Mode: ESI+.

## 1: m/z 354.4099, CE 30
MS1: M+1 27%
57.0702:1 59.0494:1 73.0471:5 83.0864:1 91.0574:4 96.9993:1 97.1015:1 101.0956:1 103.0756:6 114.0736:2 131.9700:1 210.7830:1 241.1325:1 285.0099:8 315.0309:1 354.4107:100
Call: Reads as siloxane background ion. Confidence 0.95. tR 449 s.

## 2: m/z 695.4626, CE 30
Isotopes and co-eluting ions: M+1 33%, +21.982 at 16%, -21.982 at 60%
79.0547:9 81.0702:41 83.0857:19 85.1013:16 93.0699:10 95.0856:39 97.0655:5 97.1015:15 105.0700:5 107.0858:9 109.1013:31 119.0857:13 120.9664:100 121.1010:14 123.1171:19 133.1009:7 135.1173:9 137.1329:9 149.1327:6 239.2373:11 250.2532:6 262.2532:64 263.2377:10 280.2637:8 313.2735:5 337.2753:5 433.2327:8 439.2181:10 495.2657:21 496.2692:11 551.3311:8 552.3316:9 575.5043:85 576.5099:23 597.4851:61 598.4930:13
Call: The ion is C37H69NaO8P+. tR 450 s.

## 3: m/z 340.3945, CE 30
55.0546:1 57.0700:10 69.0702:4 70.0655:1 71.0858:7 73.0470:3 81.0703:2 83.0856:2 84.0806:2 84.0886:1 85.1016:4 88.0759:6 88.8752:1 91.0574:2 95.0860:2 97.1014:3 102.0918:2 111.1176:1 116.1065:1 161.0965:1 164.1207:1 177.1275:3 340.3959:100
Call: Unknown. The spectrum may be mixed. tR 448 s.

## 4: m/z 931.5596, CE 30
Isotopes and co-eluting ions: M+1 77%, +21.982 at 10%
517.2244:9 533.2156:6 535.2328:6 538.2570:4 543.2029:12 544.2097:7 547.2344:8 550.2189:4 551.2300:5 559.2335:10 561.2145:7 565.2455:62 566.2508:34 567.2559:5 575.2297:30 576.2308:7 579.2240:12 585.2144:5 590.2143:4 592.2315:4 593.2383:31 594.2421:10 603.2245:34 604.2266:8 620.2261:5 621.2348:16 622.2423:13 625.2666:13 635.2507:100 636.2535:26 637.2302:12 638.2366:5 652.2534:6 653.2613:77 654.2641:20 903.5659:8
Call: Ion formula probably C56H75N4O8+. Confidence 0.54. tR 449 s.
Annotated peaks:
- m/z 535.2328 C31H35O8+
- m/z 544.2097 C30H30N3O7+
- m/z 550.2189 C29H32N3O8+
- m/z 551.2300 C32H31N4O5+
- m/z 561.2145 C33H29N4O5+
- m/z 565.2455 C33H33N4O5+
- m/z 566.2508 C30H36N3O8+
- m/z 575.2297 C34H31N4O5+
- m/z 579.2240 C33H31N4O6+
- m/z 603.2245 C35H31N4O6+
- m/z 621.2348 C35H33N4O7+
- m/z 622.2423 C35H34N4O7+•
- m/z 625.2666 C35H37N4O7+
- m/z 635.2507 C36H35N4O7+
- m/z 637.2302 C35H33N4O8+
- m/z 653.2613 C36H37N4O8+
- m/z 903.5659 C55H75N4O7+ loss of CO

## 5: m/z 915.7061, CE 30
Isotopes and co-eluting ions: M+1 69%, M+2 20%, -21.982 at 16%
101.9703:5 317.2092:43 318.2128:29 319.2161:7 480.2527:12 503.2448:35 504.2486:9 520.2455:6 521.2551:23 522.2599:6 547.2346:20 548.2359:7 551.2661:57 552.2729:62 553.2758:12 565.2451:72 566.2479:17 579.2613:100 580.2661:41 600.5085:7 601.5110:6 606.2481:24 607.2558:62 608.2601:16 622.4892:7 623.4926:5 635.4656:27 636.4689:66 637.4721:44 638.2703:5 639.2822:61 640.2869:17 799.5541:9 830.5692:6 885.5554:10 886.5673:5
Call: Ion formula probably C57H96NaO7+. This scan alone may not settle the call. Some main peaks are unassigned, so the spectrum may be mixed. tR 448 s.

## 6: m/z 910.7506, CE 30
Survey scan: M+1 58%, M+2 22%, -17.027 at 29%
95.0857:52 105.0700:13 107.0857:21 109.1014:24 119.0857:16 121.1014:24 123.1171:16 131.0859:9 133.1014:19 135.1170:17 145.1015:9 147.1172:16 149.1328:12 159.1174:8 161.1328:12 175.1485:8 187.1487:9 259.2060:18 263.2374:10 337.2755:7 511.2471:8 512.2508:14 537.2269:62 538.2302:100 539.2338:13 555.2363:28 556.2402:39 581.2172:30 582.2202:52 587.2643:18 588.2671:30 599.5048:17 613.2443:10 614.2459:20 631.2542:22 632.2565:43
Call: The ion is C57H100NO7+. Some main peaks are unassigned, so the spectrum may be mixed. tR 448 s.

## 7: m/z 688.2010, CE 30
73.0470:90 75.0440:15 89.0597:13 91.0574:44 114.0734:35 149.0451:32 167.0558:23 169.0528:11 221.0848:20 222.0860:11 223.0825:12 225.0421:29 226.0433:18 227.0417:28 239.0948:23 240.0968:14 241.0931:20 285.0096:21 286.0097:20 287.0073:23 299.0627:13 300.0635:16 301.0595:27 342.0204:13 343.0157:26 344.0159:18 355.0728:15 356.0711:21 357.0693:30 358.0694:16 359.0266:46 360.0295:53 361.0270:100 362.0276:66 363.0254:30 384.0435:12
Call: No annotation. The spectrum may be mixed. tR 450 s.

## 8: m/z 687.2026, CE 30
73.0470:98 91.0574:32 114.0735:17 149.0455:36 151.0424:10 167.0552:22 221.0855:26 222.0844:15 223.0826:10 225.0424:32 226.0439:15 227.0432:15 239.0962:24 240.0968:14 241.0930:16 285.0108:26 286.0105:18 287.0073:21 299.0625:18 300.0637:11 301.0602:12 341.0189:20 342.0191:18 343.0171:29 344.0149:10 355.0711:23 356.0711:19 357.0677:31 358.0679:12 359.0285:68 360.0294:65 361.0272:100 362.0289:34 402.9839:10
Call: Reads as siloxane background ion. Confidence 0.95. The spectrum may be mixed. tR 449 s.

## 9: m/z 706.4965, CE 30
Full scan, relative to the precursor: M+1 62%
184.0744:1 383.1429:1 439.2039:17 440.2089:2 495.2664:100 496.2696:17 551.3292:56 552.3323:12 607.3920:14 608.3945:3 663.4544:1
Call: Ranked ion formulas (unconfirmed): C44H69NO4P+ 0.16. tR 449 s.

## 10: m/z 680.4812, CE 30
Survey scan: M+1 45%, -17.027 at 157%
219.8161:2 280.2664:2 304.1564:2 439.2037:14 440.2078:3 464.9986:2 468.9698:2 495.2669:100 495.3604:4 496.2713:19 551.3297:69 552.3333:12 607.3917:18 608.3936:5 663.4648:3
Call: Tentatively Tris(2,4-di-tert-butylphenyl)phosphate, CC(C)(C)c1ccc(OP(=O)(Oc2ccc(C(C)(C)C)cc2C(C)(C)C)Oc2ccc(C(C)(C)C)cc2C(C)(C)C)c(C(C)(C)C)c1 or a related isomer (C42H63O4P, [M+NH4]+). Confidence 0.65. tR 448 s.
Chance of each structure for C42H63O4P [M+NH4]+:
- Tris(2,4-di-tert-butylphenyl)phosphate, CC(C)(C)c1ccc(OP(=O)(Oc2ccc(C(C)(C)C)cc2C(C)(C)C)Oc2ccc(C(C)(C)C)cc2C(C)(C)C)c(C(C)(C)C)c1, p=43%
- tris(3,5-ditert-butylphenyl) phosphate, CC(C)(C)c1cc(OP(=O)(Oc2cc(C(C)(C)C)cc(C(C)(C)C)c2)Oc2cc(C(C)(C)C)cc(C(C)(C)C)c2)cc(C(C)(C)C)c1, p=5%
- not listed, p=52%
Annotated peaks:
- m/z 439.2037 C26H32O4P+
- m/z 495.2669 C30H40O4P+ loss of C12H27N
- m/z 495.3604 C29H52O4P+ loss of C13H15N
- m/z 551.3297 C34H48O4P+ loss of C8H19N
- m/z 607.3917 C38H56O4P+ loss of C4H11N

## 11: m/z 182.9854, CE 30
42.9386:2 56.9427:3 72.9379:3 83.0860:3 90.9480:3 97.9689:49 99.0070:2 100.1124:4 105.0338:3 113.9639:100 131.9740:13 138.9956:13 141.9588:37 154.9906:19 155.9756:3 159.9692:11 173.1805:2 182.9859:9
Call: Reads as inorganic or metal-containing ion. Confidence 0.80. tR 449 s.

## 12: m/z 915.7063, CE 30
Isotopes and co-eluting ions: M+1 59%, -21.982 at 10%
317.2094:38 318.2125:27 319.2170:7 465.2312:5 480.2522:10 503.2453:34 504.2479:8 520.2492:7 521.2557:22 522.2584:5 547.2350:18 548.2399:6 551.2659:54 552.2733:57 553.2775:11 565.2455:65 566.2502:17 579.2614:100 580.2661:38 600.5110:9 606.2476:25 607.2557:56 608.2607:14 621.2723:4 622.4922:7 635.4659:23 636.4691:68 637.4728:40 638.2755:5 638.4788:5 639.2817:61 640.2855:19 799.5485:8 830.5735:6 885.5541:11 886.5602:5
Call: Ion formula probably C57H96NaO7+. This scan alone may not settle the call. Some main peaks are unassigned, so the spectrum may be mixed. tR 450 s.

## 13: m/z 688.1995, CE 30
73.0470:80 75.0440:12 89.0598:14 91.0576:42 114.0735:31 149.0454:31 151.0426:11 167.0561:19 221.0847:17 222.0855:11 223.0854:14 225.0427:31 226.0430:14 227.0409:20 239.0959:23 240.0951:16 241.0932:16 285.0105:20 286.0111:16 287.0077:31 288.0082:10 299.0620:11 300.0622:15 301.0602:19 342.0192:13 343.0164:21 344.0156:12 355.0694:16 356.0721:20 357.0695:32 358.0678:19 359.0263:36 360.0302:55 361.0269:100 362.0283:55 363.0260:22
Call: No confident match or formula. The spectrum may be mixed. tR 450 s.

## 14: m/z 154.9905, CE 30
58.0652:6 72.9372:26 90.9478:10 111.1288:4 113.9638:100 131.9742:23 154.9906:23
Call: Reads as inorganic or metal-containing ion. Confidence 0.80. tR 448 s.

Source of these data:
Organism: Chryseobacterium timonianum
Mass spectrometer: Thermo Orbitrap Exploris 120
Sample: method: positive ion mode; treatment: psychrophilic isolate inoculated, 6.5 C for 10 days; material: sterilized milk culture; group: psychrophile; strain: isolate G5; chromatography: Reversed phase; ACQUITY UPLC HSS T3 (150 x 2.1mm,1.8um)
Title: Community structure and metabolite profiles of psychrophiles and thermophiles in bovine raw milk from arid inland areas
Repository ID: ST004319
